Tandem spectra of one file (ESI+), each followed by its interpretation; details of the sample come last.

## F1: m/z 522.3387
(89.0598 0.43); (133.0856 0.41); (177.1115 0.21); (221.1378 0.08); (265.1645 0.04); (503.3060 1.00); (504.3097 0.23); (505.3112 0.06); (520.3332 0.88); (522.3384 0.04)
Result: Fragments with one fitting formula: 133.0856 C6H13O3+, 89.0598 C4H9O2+. Commonly read as 133.0856 (polyethylene glycol unit), 89.0598 (polyethylene glycol unit), though other structures fit. Elutes at 168 s.

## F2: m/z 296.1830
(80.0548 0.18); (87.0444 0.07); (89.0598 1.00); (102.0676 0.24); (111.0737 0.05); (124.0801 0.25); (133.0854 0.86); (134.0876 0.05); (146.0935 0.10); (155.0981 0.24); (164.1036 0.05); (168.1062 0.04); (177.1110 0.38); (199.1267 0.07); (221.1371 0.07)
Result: Fragments with one fitting formula: 133.0854 C6H13O3+, 89.0598 C4H9O2+, 87.0444 C4H7O2+. Commonly read as 133.0854 (polyethylene glycol unit), 89.0598 (polyethylene glycol unit), though other structures fit. Elutes at 178 s.

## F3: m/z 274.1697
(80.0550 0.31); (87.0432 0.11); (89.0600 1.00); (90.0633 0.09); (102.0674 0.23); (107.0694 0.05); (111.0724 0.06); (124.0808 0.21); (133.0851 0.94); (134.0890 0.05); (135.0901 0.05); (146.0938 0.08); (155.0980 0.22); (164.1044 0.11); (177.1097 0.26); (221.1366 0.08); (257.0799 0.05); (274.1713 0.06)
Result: Not annotated. Elutes at 174 s.

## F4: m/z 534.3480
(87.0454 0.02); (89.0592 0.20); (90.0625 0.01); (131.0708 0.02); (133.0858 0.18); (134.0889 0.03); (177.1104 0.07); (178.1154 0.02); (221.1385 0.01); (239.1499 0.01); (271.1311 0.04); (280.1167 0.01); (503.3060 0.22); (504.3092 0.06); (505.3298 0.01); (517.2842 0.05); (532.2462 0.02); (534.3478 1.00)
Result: Best ion formula, uncertain: C23H52NO12+. Elutes at 169 s.
Possible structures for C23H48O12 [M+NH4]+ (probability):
COCCOCCOCCOCCOCCOCCOCCOCCOCCOCCOCCO, p=0.35
other, p=0.65
Annotated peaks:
534.3478 C23H52NO12+ (precursor)
503.3060 C22H47O12+ (CH5N lost)
280.1167 C14H18NO5+
221.1385 C10H21O5+
133.0858 C6H13O3+
131.0708 C6H11O3+
89.0592 C4H9O2+

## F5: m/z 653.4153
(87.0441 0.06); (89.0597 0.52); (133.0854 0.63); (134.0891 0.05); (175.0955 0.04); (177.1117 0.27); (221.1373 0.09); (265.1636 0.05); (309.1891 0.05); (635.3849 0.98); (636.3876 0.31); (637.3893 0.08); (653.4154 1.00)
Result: Fragments with one fitting formula: 133.0854 C6H13O3+, 89.0597 C4H9O2+, 87.0441 C4H7O2+. Commonly read as 133.0854 (polyethylene glycol unit), 89.0597 (polyethylene glycol unit), though other structures fit. Elutes at 182 s.

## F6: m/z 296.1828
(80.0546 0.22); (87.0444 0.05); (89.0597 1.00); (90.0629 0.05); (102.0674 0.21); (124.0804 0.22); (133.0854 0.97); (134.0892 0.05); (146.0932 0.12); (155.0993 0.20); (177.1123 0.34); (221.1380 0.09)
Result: Fragments with one fitting formula: 133.0854 C6H13O3+, 89.0597 C4H9O2+, 87.0444 C4H7O2+. Commonly read as 133.0854 (polyethylene glycol unit), 89.0597 (polyethylene glycol unit), though other structures fit. Elutes at 178 s.

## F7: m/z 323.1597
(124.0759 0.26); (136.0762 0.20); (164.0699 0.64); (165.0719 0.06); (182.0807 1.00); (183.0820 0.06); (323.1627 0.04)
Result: Best ion formula, uncertain: C16H23N2O5+. Elutes at 167 s.
Annotated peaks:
323.1627 C16H23N2O5+ (precursor)
182.0807 C9H12NO3+ (C7H11NO2 lost)
164.0699 C9H10NO2+ (C7H13NO3 lost)
136.0762 C8H10NO+ (C8H13NO4 lost)
124.0759 C7H10NO+ (C9H13NO4 lost)

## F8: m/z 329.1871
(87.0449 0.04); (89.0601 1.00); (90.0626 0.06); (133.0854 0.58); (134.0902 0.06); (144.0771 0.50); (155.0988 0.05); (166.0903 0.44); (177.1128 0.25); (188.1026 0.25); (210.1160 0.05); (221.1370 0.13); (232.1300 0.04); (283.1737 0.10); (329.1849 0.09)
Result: Fragments with one fitting formula: 133.0854 C6H13O3+, 89.0601 C4H9O2+. Commonly read as 133.0854 (polyethylene glycol unit), 89.0601 (polyethylene glycol unit), though other structures fit. Elutes at 181 s.

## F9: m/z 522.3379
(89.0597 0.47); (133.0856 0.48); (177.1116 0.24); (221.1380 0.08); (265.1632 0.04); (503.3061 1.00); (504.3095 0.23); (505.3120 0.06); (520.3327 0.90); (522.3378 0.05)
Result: Fragments with one fitting formula: 133.0856 C6H13O3+, 89.0597 C4H9O2+. Commonly read as 133.0856 (polyethylene glycol unit), 89.0597 (polyethylene glycol unit), though other structures fit. Elutes at 170 s.

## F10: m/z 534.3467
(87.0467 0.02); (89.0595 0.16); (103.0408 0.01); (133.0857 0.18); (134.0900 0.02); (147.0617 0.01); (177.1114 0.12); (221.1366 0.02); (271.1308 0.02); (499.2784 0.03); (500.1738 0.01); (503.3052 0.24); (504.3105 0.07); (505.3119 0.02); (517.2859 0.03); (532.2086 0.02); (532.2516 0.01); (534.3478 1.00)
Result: Best ion formula, uncertain: C23H52NO12+. Elutes at 168 s.
Possible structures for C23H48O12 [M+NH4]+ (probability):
COCCOCCOCCOCCOCCOCCOCCOCCOCCOCCOCCO, p=0.35
other, p=0.65
Annotated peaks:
534.3478 C23H52NO12+ (precursor)
503.3052 C22H47O12+ (CH5N lost)
177.1114 C8H17O4+
133.0857 C6H13O3+
89.0595 C4H9O2+

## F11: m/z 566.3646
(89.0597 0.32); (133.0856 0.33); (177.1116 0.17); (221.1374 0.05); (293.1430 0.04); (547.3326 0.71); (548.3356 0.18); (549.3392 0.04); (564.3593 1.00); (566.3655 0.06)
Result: Fragments with one fitting formula: 133.0856 C6H13O3+, 89.0597 C4H9O2+. Commonly read as 133.0856 (polyethylene glycol unit), 89.0597 (polyethylene glycol unit), though other structures fit. Elutes at 174 s.

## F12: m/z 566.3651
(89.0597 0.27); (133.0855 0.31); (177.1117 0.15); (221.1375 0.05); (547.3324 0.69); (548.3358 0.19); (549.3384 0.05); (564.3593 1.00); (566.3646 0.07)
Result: Fragments with one fitting formula: 133.0855 C6H13O3+, 89.0597 C4H9O2+. Commonly read as 133.0855 (polyethylene glycol unit), 89.0597 (polyethylene glycol unit), though other structures fit. Elutes at 173 s.

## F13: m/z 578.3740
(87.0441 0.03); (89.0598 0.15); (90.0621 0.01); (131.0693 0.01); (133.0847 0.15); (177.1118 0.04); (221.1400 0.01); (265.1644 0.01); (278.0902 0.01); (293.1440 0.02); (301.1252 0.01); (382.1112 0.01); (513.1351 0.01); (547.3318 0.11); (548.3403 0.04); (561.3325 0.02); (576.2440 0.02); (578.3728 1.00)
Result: Likely formula C25H52O13 ([M+NH4]+, ion C25H56NO13+). Class: Organooxygen compounds. Elutes at 173 s.
Possible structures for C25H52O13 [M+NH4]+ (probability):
COCCOCCOCCOCCOCCOCCOCCOCCOCCOCCOCCOCCO, p=0.21
OCCOCCOCCOCCOCCOCCCOCCOCCOCCOCCOCCOCCO (in silico), p=0.05
CC(O)COCCOCCOCCOCCOCCOCCOCCOCCOCCOCCOCCO, p=0.04
other, p=0.70
Annotated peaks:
578.3728 C25H56NO13+ (precursor)
547.3318 C24H51O13+ (CH5N lost)
265.1644 C12H25O6+
177.1118 C8H17O4+
133.0847 C6H13O3+
131.0693 C6H11O3+
89.0598 C4H9O2+
87.0441 C4H7O2+

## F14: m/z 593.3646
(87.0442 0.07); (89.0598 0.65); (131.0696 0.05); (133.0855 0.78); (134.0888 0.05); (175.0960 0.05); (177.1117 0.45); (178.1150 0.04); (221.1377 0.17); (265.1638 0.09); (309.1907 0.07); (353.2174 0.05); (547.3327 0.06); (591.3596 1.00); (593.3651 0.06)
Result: Fragments with one fitting formula: 133.0855 C6H13O3+, 89.0598 C4H9O2+, 87.0442 C4H7O2+. Commonly read as 133.0855 (polyethylene glycol unit), 89.0598 (polyethylene glycol unit), though other structures fit. Elutes at 178 s.

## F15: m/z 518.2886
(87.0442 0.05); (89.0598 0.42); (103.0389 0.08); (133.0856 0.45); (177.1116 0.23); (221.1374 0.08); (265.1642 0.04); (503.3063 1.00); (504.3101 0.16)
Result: Fragments with one fitting formula: 133.0856 C6H13O3+, 103.0389 C4H7O3+, 89.0598 C4H9O2+. Commonly read as 133.0856 (polyethylene glycol unit), 89.0598 (polyethylene glycol unit), though other structures fit. Elutes at 170 s.

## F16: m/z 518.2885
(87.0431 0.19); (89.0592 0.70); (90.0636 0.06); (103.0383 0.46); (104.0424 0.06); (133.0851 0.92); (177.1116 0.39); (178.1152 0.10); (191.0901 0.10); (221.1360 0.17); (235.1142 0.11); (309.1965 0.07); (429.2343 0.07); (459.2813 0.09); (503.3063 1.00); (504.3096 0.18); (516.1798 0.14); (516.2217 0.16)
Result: Fragments with one fitting formula: 103.0383 C4H7O3+, 89.0592 C4H9O2+. Commonly read as 89.0592 (polyethylene glycol unit), though other structures fit. Elutes at 173 s.

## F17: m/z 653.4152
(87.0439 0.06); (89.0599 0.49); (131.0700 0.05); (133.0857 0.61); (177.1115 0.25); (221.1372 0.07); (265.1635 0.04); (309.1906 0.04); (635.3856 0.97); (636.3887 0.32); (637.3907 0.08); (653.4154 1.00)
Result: Fragments with one fitting formula: 133.0857 C6H13O3+, 89.0599 C4H9O2+, 87.0439 C4H7O2+. Commonly read as 133.0857 (polyethylene glycol unit), 89.0599 (polyethylene glycol unit), though other structures fit. Elutes at 181 s.

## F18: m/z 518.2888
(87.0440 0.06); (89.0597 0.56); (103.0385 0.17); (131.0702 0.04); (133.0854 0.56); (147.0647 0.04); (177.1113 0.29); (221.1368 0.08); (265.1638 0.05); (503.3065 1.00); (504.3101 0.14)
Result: Fragments with one fitting formula: 103.0385 C4H7O3+, 89.0597 C4H9O2+, 87.0440 C4H7O2+. Commonly read as 89.0597 (polyethylene glycol unit), though other structures fit. Elutes at 171 s.

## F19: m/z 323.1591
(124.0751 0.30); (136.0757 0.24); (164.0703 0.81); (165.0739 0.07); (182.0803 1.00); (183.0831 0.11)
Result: Best ion formula, uncertain: C16H23N2O5+. Elutes at 168 s.
Annotated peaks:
182.0803 C9H12NO3+ (C7H11NO2 lost)
164.0703 C9H10NO2+ (C7H13NO3 lost)
136.0757 C8H10NO+ (C8H13NO4 lost)
124.0751 C7H10NO+ (C9H13NO4 lost)

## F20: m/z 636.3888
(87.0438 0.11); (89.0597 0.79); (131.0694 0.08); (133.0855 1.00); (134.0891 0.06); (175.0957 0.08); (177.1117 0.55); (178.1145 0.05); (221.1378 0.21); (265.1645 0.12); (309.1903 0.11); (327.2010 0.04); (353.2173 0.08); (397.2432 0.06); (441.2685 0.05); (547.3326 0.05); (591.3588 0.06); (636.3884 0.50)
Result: Fragments with one fitting formula: 133.0855 C6H13O3+, 89.0597 C4H9O2+, 87.0438 C4H7O2+. Commonly read as 133.0855 (polyethylene glycol unit), 89.0597 (polyethylene glycol unit), though other structures fit. Elutes at 182 s.

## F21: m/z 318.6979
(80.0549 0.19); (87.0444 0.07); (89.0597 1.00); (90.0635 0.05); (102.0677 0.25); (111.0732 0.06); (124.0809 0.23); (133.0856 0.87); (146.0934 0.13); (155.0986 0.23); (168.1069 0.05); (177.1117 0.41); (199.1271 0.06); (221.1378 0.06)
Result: Fragments with one fitting formula: 89.0597 C4H9O2+, 87.0444 C4H7O2+. Commonly read as 89.0597 (polyethylene glycol unit), though other structures fit. Elutes at 182 s.

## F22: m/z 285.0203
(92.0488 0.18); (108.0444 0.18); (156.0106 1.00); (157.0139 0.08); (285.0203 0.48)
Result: Tentatively Sulfachloropyridazine, Nc1ccc(S(=O)(=O)Nc2ccc(Cl)nn2)cc1 (C10H9ClN4O2S, [M+H]+). A better scan would help confirm this. Elutes at 166 s.
Possible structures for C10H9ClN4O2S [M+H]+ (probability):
Sulfachloropyridazine, Nc1ccc(S(=O)(=O)Nc2ccc(Cl)nn2)cc1, p=0.54
Sulfaclozine, Nc1ccc(S(=O)(=O)Nc2cncc(Cl)n2)cc1, p=0.32
other, p=0.14
Annotated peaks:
285.0203 C10H10ClN4O2S+ (precursor)
156.0106 C6H6NO2S+ (C4H4ClN3 lost)
108.0444 C6H6NO+ (C4H4ClN3OS lost)
92.0488 C6H6N+ (C4H4ClN3O2S lost)

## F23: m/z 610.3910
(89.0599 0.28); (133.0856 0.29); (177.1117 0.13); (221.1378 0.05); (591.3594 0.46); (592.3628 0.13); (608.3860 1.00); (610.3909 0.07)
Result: Fragments with one fitting formula: 133.0856 C6H13O3+, 89.0599 C4H9O2+. Commonly read as 133.0856 (polyethylene glycol unit), 89.0599 (polyethylene glycol unit), though other structures fit. Elutes at 179 s.

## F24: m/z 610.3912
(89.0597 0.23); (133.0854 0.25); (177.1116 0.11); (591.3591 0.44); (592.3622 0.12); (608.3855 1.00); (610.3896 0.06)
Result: Fragments with one fitting formula: 133.0854 C6H13O3+, 89.0597 C4H9O2+. Commonly read as 133.0854 (polyethylene glycol unit), 89.0597 (polyethylene glycol unit), though other structures fit. Elutes at 180 s.

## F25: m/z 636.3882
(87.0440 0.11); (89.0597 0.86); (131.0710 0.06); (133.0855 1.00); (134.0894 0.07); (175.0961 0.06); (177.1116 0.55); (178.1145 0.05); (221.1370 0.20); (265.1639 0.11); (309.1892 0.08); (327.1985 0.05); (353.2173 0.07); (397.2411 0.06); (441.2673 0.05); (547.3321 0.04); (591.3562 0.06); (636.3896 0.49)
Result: Fragments with one fitting formula: 133.0855 C6H13O3+, 89.0597 C4H9O2+, 87.0440 C4H7O2+. Commonly read as 133.0855 (polyethylene glycol unit), 89.0597 (polyethylene glycol unit), though other structures fit. Elutes at 183 s.

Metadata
Organism: Homo sapiens
Mass spectrometer: maXis impact HD
Study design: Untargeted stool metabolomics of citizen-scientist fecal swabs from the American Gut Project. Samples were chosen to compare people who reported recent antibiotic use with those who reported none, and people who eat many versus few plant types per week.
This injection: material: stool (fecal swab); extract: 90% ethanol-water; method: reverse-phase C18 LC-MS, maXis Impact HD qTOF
Study: American Gut Phase 1 - Metabolomics
